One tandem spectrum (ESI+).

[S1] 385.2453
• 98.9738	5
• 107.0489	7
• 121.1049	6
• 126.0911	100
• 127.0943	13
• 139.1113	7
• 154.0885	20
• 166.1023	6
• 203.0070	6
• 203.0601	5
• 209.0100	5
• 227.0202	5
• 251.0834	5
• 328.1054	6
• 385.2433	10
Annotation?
Tentative composition C18H33N4O5+. Observed at 92 s.
Assigned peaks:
107.0489 C7H7O+
126.0911 C7H12NO+
139.1113 C9H15O+
385.2433 C18H33N4O5+ precursor

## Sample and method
Species: Homo sapiens
Instrument: maXis
Sample: extract: 90% ethanol, resuspended in 50% methanol; method: C18 RP-UHPLC, positive ESI, Bruker maXis Impact HD; material: feces (swab extract)
Project: feeding study
Keywords: human, fecal, swab wash test
MassIVE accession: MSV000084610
